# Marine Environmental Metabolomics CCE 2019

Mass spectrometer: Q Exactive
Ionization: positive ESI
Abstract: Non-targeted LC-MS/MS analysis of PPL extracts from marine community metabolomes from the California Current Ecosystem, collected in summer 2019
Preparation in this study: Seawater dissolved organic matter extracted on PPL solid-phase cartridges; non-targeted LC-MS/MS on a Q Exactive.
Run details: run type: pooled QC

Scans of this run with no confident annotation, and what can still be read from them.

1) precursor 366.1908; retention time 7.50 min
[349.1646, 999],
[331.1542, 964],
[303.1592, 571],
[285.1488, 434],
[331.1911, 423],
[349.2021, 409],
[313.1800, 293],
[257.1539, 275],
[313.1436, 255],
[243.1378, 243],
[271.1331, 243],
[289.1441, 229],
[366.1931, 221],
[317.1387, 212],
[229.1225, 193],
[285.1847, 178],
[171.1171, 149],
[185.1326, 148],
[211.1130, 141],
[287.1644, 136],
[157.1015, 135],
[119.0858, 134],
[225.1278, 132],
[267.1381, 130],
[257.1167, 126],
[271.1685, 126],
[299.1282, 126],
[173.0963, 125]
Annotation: Likely formula C19H24O6 ([M+NH4]+, ion C19H28NO6+). Confidence 0.97.
Peaks:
  m/z 366.1931 precursor
  m/z 331.1542 C19H23O5+ (loss of H2O + NH3)
  m/z 317.1387 C18H21O5+ (loss of CH7NO)
  m/z 303.1592 C18H23O4+ (loss of CH5NO2)
  m/z 299.1282 C18H19O4+ (loss of CH9NO2)
  m/z 289.1441 C17H21O4+ (loss of C2H7NO2)
  m/z 287.1644 C18H23O3+ (loss of CH5NO3)
  m/z 285.1488 C18H21O3+ (loss of CH7NO3)
  m/z 271.1331 C17H19O3+ (loss of C2H9NO3)
  m/z 267.1381 C18H19O2+ (loss of CH9NO4)
  m/z 257.1539 C17H21O2+
  m/z 229.1225 C15H17O2+
  m/z 225.1278 C16H17O+
  m/z 185.1326 C14H17+
  m/z 173.0963 C12H13O+
  m/z 171.1171 C13H15+
  m/z 157.1015 C12H13+
  m/z 119.0858 C9H11+

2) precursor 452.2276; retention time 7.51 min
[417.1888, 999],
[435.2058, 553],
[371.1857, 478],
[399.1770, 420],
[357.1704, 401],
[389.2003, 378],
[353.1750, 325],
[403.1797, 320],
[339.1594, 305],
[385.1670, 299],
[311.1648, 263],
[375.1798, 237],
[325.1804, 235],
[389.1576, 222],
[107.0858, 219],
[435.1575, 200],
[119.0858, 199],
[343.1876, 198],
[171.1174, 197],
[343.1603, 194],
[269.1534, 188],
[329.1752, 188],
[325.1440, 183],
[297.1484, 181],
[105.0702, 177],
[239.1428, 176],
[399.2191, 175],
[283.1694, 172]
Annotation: Likely formula C23H30O8 ([M+NH4]+, ion C23H34NO8+). Confidence 0.94.
Peaks:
  m/z 385.1670 C22H25O6+ (loss of CH9NO2)
  m/z 371.1857 C22H27O5+ (loss of CH7NO3)
  m/z 357.1704 C21H25O5+ (loss of C2H9NO3)
  m/z 339.1594 C21H23O4+
  m/z 329.1752 C20H25O4+
  m/z 325.1804 C21H25O3+
  m/z 325.1440 C20H21O4+
  m/z 311.1648 C20H23O3+
  m/z 283.1694 C19H23O2+
  m/z 171.1174 C13H15+
  m/z 119.0858 C9H11+
  m/z 107.0858 C8H11+
  m/z 105.0702 C8H9+

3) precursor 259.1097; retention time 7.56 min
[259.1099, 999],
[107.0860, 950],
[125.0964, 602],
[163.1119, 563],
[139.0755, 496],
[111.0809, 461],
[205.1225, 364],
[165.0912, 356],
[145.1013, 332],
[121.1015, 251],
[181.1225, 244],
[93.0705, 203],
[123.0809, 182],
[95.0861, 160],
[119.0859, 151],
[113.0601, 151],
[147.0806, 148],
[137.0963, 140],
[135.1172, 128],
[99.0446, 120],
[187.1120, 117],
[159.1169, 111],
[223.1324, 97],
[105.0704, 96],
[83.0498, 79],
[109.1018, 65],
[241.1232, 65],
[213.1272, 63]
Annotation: Ranked ion formulas (unconfirmed): C12H20O4P+, score 0.76; C13H20ClO3+, score 0.18. If right, neutral C12H19O4P, [M+H]+. Assuming C12H20O4P+: assigned ions: 163.1119 C11H15O+, 159.1169 C12H15+, 147.0806 C10H11O+, 145.1013 C11H13+, 137.0963 C9H13O+, 135.1172 C10H15+, 125.0964 C8H13O+, 123.0809 C8H11O+, 121.1015 C9H13+, 119.0859 C9H11+, 111.0809 C7H11O+, 109.1018 C8H13+, 107.0860 C8H11+, 105.0704 C8H9+, 95.0861 C7H11+, 93.0705 C7H9+, 83.0498 C5H7O+.

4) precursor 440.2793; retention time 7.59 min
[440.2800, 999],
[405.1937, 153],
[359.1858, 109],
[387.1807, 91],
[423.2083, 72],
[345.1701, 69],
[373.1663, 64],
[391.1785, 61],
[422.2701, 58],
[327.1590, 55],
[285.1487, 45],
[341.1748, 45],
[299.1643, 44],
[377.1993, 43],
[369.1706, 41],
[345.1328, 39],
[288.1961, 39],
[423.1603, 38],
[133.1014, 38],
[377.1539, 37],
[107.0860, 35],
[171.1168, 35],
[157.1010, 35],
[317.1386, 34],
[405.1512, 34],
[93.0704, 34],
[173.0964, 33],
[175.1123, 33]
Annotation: Mass differences fit H2O to 422.2701. Fragments with one fitting formula: 173.0964 C12H13O+, 133.1014 C10H13+, 107.0860 C8H11+, 93.0704 C7H9+.

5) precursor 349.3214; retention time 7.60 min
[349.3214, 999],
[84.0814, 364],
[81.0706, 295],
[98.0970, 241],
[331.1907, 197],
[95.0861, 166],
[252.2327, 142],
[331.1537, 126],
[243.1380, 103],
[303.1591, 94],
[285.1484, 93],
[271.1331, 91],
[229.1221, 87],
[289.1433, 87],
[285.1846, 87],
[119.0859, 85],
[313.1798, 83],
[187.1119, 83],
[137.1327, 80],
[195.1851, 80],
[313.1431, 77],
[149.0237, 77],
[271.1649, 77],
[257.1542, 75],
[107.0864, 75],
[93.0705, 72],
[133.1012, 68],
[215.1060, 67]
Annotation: Ion formula probably C22H41N2O+. The call may need more than this one scan. Confidence 0.55.
Peaks:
  m/z 349.3214 precursor
  m/z 252.2327 C16H30NO+ (loss of C6H11N)
  m/z 187.1119 C13H15O+
  m/z 137.1327 C10H17+
  m/z 133.1012 C10H13+
  m/z 119.0859 C9H11+
  m/z 107.0864 C8H11+
  m/z 98.0970 C6H12N+
  m/z 95.0861 C7H11+
  m/z 93.0705 C7H9+
  m/z 84.0814 C5H10N+
  m/z 81.0706 C6H9+

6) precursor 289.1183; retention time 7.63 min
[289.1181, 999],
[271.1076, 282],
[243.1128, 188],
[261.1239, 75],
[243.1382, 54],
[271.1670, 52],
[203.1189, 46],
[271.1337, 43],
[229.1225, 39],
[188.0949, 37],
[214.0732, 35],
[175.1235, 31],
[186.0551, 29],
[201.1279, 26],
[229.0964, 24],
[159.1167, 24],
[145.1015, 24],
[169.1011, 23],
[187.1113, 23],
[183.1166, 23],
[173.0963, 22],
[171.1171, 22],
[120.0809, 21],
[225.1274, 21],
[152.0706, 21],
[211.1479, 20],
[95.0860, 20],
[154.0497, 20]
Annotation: Likely formula C15H16N2O4 ([M+H]+, ion C15H17N2O4+).

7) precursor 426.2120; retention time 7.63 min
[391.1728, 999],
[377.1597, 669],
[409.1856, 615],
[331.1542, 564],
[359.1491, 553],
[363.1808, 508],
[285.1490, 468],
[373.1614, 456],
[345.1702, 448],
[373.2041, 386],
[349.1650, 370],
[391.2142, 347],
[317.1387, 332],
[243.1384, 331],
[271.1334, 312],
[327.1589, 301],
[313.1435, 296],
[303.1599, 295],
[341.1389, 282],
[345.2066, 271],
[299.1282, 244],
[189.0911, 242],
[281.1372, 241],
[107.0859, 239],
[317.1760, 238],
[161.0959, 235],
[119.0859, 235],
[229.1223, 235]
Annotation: Likely formula C21H28O8 ([M+NH4]+, ion C21H32NO8+). Confidence 0.97.
Peaks:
  m/z 363.1808 C20H27O6+ (loss of CH5NO2)
  m/z 349.1650 C19H25O6+ (loss of C2H7NO2)
  m/z 345.1702 C20H25O5+ (loss of CH7NO3)
  m/z 341.1389 C20H21O5+ (loss of CH11NO3)
  m/z 317.1760 C19H25O4+
  m/z 317.1387 C18H21O5+
  m/z 303.1599 C18H23O4+
  m/z 299.1282 C18H19O4+
  m/z 285.1490 C18H21O3+
  m/z 243.1384 C16H19O2+
  m/z 229.1223 C15H17O2+
  m/z 189.0911 C12H13O2+
  m/z 161.0959 C11H13O+
  m/z 119.0859 C9H11+
  m/z 107.0859 C8H11+

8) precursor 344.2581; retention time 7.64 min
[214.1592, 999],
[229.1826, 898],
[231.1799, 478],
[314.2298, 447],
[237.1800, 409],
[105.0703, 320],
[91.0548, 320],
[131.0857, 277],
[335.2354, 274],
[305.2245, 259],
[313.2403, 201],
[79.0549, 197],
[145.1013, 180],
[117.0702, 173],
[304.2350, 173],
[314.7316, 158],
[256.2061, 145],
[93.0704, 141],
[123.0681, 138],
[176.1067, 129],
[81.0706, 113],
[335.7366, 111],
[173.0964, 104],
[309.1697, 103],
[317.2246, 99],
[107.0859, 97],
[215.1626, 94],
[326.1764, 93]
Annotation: Likely formula C22H33NO2 ([M+H]+, ion C22H34NO2+). This scan alone may not settle the call. Confidence 0.79.
Peaks:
  m/z 313.2403 C21H31NO+•
  m/z 256.2061 C18H26N+ (loss of C4H8O2)
  m/z 229.1826 C16H23N+•
  m/z 214.1592 C15H20N+
  m/z 176.1067 C11H14NO+
  m/z 173.0964 C12H13O+
  m/z 145.1013 C11H13+
  m/z 131.0857 C10H11+
  m/z 123.0681 C7H9NO+•
  m/z 117.0702 C9H9+
  m/z 107.0859 C8H11+
  m/z 105.0703 C8H9+
  m/z 93.0704 C7H9+
  m/z 91.0548 C7H7+
  m/z 81.0706 C6H9+
  m/z 79.0549 C6H7+
